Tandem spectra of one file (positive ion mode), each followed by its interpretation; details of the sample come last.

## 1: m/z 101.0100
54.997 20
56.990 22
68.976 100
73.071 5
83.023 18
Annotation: Likely inorganic or metal-containing ion. A better scan would help confirm this. Retention time: 88 s.

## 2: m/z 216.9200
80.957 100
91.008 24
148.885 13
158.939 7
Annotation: Likely inorganic or metal-containing ion. A better scan would help confirm this. Retention time: 103 s.

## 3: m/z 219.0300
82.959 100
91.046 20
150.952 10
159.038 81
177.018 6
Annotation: Likely inorganic or metal-containing ion. A better scan would help confirm this. Retention time: 106 s.

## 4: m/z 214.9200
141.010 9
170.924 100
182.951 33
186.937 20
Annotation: Likely inorganic or metal-containing ion. Retention time: 94 s.

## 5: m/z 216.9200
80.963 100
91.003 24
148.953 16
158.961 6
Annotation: Likely inorganic or metal-containing ion. A better scan would help confirm this. Retention time: 106 s.

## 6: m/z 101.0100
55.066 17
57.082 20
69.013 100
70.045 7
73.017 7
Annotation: Likely inorganic or metal-containing ion. A better scan would help confirm this. Retention time: 93 s.

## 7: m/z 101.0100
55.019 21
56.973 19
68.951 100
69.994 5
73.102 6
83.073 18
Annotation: Likely inorganic or metal-containing ion. A better scan would help confirm this. Retention time: 96 s.

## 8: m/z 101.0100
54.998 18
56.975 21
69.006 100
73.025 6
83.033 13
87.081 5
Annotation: Likely inorganic or metal-containing ion. A better scan would help confirm this. Retention time: 90 s.

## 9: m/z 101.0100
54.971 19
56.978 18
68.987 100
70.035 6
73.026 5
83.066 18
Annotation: Likely inorganic or metal-containing ion. Retention time: 96 s.

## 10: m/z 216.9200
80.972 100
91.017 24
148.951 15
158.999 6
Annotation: Likely inorganic or metal-containing ion. Retention time: 103 s.

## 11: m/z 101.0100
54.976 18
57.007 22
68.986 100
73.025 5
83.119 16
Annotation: Likely inorganic or metal-containing ion. A better scan would help confirm this. Retention time: 89 s.

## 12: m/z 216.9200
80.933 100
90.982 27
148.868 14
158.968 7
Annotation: Likely inorganic or metal-containing ion. Retention time: 105 s.

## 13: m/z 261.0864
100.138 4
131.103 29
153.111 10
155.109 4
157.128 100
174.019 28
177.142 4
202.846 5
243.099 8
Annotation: The ion is C8H18N2NaO4S+. A better scan would help confirm this. Some main peaks are unassigned, so the spectrum may be mixed. Retention time: 107 s.

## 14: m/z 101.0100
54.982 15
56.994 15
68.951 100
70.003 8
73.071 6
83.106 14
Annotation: Likely inorganic or metal-containing ion. A better scan would help confirm this. Retention time: 97 s.

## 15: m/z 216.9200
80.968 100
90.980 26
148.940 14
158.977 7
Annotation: Likely inorganic or metal-containing ion. Retention time: 104 s.

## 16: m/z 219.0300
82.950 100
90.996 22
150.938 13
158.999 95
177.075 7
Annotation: Likely inorganic or metal-containing ion. A better scan would help confirm this. Retention time: 107 s.

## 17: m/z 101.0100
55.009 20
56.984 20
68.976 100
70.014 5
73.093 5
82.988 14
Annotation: Likely inorganic or metal-containing ion. A better scan would help confirm this. Retention time: 92 s.

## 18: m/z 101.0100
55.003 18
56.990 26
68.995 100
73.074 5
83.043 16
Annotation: Likely inorganic or metal-containing ion. A better scan would help confirm this. Retention time: 91 s.

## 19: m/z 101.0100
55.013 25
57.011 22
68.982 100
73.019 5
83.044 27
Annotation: Likely inorganic or metal-containing ion. Retention time: 87 s.

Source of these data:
Source: Homo sapiens
Instrument: LTQ Orbitrap Velos (Thermo Scientific)
Material: maternal plasma
Dataset: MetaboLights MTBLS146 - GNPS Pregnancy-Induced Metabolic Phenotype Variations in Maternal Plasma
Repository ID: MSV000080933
